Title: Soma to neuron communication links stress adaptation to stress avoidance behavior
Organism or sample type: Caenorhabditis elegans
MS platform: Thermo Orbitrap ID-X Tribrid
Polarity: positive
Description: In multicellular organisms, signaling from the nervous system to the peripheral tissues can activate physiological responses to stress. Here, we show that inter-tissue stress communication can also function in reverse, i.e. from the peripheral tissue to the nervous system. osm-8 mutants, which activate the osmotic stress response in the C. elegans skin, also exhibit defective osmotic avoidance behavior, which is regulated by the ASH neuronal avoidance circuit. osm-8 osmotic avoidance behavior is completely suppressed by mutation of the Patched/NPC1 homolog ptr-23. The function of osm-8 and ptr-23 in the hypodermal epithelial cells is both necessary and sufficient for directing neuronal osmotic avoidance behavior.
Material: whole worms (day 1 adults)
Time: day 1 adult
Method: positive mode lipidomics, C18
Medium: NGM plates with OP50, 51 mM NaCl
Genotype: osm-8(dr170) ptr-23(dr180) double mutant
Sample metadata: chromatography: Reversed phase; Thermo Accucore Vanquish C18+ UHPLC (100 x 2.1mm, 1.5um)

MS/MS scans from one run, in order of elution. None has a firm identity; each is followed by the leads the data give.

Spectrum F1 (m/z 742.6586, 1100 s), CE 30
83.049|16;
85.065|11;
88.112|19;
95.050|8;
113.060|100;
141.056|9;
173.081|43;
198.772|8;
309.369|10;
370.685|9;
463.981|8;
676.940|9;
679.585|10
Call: Low-mass fragments fit 173.081 C8H13O4+, 113.060 C6H9O2+, 88.112 C5H14N+, 85.065 C5H9O+, 83.049 C5H7O+. The spectrum may be mixed.

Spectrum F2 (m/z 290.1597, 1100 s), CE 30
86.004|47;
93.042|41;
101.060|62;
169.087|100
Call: The ion is C13H24NO6+. This scan alone may not settle the call. The spectrum may be mixed.
Peaks:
101.060 = C5H9O2+
169.087 = C9H13O3+

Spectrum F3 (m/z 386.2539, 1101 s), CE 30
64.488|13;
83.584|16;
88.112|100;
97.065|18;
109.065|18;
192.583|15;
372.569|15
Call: The ion is C20H36NO6+. This scan alone may not settle the call. The spectrum may be mixed.
Peaks:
88.112 = C5H14N+
97.065 = C6H9O+
109.065 = C7H9O+

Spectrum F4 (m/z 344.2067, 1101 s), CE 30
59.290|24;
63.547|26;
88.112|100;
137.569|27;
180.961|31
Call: Ion formula probably C17H30NO6+. This ion alone may not settle the call. Some main peaks are unassigned, so the spectrum may be mixed. The spectrum may be mixed.

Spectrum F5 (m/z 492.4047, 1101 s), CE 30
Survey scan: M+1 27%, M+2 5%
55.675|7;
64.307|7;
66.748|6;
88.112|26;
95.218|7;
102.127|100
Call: Ion formula probably C30H54NO4+.
Peaks:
88.112 = C5H14N+
102.127 = C6H16N+

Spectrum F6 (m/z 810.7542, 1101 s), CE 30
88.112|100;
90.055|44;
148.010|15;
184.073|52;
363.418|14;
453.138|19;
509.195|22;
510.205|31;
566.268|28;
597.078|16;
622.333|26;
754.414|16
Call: Low-mass fragments fit 90.055 C3H8NO2+, 88.112 C5H14N+. The spectrum may be mixed.

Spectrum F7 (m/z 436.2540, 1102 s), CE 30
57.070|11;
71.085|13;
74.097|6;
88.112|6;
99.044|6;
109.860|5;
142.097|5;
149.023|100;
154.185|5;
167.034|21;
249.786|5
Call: Low-mass fragments fit 99.044 C5H7O2+, 88.112 C5H14N+, 71.085 C5H11+, 57.070 C4H9+. The spectrum may be mixed.

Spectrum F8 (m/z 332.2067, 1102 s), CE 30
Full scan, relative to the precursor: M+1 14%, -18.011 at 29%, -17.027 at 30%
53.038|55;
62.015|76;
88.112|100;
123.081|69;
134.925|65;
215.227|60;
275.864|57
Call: Ion formula probably C16H30NO6+. This ion alone may not settle the call.

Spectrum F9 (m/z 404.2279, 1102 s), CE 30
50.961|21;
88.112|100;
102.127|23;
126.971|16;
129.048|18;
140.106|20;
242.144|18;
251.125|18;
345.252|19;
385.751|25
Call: Low-mass fragments fit 140.106 C8H14NO+, 88.112 C5H14N+. The spectrum may be mixed.

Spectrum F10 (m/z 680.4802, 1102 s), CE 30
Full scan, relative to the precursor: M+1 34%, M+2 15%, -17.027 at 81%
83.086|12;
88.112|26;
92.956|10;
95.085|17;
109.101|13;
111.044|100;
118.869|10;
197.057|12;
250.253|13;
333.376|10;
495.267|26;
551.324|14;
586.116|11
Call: Ion formula probably C42H67NO4P+. This scan alone may not settle the call.

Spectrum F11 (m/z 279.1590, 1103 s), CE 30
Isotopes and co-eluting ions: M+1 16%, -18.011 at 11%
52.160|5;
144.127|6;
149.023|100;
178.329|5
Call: The ion is C16H23O4+. This scan alone may not settle the call.
Peaks:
149.023 = C8H5O3+
Structure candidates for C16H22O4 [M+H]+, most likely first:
Dibutyl phthalate, CCCCOC(=O)c1ccccc1C(=O)OCCCC, p=0.24
Diisobutyl phthalate, CC(C)COC(=O)c1ccccc1C(=O)OCC(C)C, p=0.15
Octyl hydrogen phthalate, CCCCCCCCOC(=O)c1ccccc1C(=O)O, p=0.03
not listed, p=0.58

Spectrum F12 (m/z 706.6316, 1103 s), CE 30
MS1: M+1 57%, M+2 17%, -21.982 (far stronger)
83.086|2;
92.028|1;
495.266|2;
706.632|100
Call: The ion is C42H85NNaO5+. This ion alone may not settle the call.

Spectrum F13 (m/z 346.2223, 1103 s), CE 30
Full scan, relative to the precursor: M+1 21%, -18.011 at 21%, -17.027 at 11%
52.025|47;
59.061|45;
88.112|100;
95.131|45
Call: Ion formula probably C17H32NO6+. Some main peaks are unassigned, so the spectrum may be mixed.

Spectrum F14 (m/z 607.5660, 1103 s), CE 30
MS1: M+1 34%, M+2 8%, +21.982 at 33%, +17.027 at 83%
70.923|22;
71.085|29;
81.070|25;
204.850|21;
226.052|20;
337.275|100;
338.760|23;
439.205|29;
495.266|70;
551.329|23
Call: Ion formula probably C39H75O4+. Some main peaks are unassigned, so the spectrum may be mixed.

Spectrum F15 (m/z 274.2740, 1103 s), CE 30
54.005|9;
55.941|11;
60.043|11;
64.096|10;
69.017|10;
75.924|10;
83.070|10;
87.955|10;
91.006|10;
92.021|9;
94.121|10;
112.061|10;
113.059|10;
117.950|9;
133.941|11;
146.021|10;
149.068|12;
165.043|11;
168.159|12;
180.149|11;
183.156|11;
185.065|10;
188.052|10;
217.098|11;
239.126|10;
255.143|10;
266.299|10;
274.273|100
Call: Ion formula probably C16H36NO2+. Some main peaks are unassigned, so the spectrum may be mixed. The spectrum may be mixed.

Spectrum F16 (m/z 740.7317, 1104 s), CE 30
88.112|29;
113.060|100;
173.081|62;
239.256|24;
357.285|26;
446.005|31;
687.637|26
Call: Low-mass fragments fit 173.081 C8H13O4+, 113.060 C6H9O2+, 88.112 C5H14N+. The spectrum may be mixed.

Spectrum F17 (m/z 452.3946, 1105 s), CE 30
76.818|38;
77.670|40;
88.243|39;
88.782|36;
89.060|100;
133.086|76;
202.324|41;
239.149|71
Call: Likely CCCCCCCCCCCCCCOCCOCCOCCOCCOCCO or a close isomer (C24H50O6, [M+NH4]+). Class: Organooxygen compounds. The spectrum may be mixed.
Peaks:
239.149 = C10H23O6+
Structure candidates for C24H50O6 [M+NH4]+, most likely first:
CCCCCCCCCCCCCCOCCOCCOCCOCCOCCO, p=0.74
not listed, p=0.26

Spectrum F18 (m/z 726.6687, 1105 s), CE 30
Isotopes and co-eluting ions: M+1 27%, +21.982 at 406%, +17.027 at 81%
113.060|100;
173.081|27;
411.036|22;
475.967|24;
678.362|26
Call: Low-mass fragments fit 173.081 C8H13O4+, 113.060 C6H9O2+.

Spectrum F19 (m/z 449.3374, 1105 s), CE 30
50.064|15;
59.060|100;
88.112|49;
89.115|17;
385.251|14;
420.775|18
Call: Formula candidates: C26H45N2O4+ (52% of fragment height). Under C26H45N2O4+: fragments: 88.112 C5H14N+, 59.060 C2H7N2+. The spectrum may be mixed.
